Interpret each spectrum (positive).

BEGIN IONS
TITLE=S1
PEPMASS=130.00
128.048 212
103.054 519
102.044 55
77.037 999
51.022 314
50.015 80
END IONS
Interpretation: Likely inorganic or metal-containing ion. A better scan would help confirm this. Confidence 0.77. Elutes at 515 s.

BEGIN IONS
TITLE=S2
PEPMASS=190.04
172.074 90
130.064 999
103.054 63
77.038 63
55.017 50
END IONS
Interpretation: Likely inorganic or metal-containing ion. A better scan would help confirm this. Confidence 0.78. Elutes at 516 s.

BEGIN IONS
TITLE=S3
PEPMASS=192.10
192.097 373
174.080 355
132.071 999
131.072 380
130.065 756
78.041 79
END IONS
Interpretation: Likely inorganic or metal-containing ion. A better scan would help confirm this. Confidence 0.78. Elutes at 516 s.

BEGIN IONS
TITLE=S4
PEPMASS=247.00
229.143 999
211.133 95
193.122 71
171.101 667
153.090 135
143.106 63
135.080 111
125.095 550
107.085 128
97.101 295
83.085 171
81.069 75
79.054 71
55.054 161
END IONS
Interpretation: Likely inorganic or metal-containing ion. A better scan would help confirm this. Confidence 0.78. Elutes at 518 s.

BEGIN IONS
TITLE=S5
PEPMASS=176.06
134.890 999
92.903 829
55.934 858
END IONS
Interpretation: Likely inorganic or metal-containing ion. A better scan would help confirm this. Confidence 0.78. Elutes at 521 s.

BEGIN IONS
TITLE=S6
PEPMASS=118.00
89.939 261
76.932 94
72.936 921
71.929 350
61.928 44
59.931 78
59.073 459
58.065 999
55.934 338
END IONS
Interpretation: Likely inorganic or metal-containing ion. Confidence 0.80. Elutes at 522 s.

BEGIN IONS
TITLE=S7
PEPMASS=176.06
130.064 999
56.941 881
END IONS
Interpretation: Likely inorganic or metal-containing ion. A better scan would help confirm this. Confidence 0.78. Elutes at 523 s.

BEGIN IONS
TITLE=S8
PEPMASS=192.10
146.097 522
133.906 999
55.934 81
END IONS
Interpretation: Likely inorganic or metal-containing ion. A better scan would help confirm this. Confidence 0.78. Elutes at 524 s.

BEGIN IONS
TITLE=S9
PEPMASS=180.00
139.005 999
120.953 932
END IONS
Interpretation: Likely inorganic or metal-containing ion. A better scan would help confirm this. Confidence 0.78. Elutes at 528 s.

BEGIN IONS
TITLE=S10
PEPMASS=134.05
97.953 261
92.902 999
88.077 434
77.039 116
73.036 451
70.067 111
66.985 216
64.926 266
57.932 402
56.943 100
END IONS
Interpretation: Likely inorganic or metal-containing ion. A better scan would help confirm this. Confidence 0.78. Elutes at 529 s.

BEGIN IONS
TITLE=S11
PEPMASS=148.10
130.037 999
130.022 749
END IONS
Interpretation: Likely inorganic or metal-containing ion. A better scan would help confirm this. Confidence 0.78. Elutes at 532 s.

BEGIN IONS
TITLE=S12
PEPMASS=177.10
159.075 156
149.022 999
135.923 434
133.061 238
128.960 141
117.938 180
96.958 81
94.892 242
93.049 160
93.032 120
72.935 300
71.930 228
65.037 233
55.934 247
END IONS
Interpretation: Likely inorganic or metal-containing ion. A better scan would help confirm this. Confidence 0.78. Elutes at 532 s.

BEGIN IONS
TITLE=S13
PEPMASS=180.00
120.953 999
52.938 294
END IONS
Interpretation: Likely inorganic or metal-containing ion. A better scan would help confirm this. Confidence 0.78. Elutes at 535 s.

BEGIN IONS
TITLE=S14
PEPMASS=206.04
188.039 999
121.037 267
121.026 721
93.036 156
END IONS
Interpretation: Likely inorganic or metal-containing ion. A better scan would help confirm this. Confidence 0.78. The spectrum may be mixed. Elutes at 537 s.

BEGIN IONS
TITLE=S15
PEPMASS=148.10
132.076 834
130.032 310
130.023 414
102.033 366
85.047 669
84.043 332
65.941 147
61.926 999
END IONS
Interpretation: Likely inorganic or metal-containing ion. A better scan would help confirm this. Confidence 0.78. Elutes at 537 s.

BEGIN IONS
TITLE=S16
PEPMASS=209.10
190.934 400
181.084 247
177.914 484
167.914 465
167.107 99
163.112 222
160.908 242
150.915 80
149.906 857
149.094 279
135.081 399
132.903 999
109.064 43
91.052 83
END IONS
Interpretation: Likely inorganic or metal-containing ion. Confidence 0.80. Elutes at 538 s.

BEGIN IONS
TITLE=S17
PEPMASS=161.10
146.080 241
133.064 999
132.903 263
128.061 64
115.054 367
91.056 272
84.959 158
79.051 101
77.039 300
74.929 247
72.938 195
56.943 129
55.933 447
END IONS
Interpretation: Likely inorganic or metal-containing ion. A better scan would help confirm this. Confidence 0.78. Elutes at 540 s.

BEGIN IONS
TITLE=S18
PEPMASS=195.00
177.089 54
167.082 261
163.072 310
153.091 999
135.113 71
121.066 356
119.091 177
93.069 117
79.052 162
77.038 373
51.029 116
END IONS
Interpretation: No confident formula. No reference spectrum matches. Elutes at 541 s.

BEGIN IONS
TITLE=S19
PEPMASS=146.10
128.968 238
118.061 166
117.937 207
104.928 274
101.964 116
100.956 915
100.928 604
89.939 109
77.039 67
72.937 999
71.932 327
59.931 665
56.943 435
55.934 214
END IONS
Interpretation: Likely inorganic or metal-containing ion. Confidence 0.80. Elutes at 542 s.

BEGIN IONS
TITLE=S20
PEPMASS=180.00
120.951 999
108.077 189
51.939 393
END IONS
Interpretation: Likely inorganic or metal-containing ion. A better scan would help confirm this. Confidence 0.78. Elutes at 543 s.

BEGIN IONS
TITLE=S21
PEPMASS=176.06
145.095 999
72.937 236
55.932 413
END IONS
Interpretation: Likely inorganic or metal-containing ion. A better scan would help confirm this. Confidence 0.78. Elutes at 544 s.

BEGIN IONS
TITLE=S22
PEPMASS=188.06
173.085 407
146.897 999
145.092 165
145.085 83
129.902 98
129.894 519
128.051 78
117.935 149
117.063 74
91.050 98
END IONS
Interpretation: Likely inorganic or metal-containing ion. A better scan would help confirm this. Confidence 0.78. Elutes at 544 s.

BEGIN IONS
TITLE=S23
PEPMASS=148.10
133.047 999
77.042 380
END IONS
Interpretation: Likely inorganic or metal-containing ion. A better scan would help confirm this. Confidence 0.78. Elutes at 545 s.

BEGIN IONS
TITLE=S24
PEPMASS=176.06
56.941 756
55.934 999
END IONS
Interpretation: Likely inorganic or metal-containing ion. A better scan would help confirm this. Confidence 0.78. Elutes at 547 s.

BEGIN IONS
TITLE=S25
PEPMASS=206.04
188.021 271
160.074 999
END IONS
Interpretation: Likely inorganic or metal-containing ion. A better scan would help confirm this. Confidence 0.78. Elutes at 550 s.

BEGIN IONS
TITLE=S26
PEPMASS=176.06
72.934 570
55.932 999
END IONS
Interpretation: Likely inorganic or metal-containing ion. A better scan would help confirm this. Confidence 0.78. Elutes at 552 s.

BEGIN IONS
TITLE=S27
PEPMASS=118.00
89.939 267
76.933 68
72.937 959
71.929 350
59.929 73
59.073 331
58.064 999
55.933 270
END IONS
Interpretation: Likely inorganic or metal-containing ion. Confidence 0.80. Elutes at 553 s.

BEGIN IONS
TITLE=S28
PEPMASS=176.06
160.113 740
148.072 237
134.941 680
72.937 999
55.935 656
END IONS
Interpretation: Likely inorganic or metal-containing ion. A better scan would help confirm this. Confidence 0.78. Elutes at 555 s.

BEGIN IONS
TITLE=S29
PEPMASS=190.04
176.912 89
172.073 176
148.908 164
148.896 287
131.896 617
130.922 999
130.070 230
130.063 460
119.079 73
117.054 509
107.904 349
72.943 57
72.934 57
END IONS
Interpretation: Likely inorganic or metal-containing ion. Confidence 0.80. Elutes at 557 s.

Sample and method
Species: Mus musculus
Acquired on: ABI Sciex 5600 TripleTOF
Material: serum
Treatment: none (chow diet)
Genotype: Ahr heterozygous (Ahr+/-)
Sample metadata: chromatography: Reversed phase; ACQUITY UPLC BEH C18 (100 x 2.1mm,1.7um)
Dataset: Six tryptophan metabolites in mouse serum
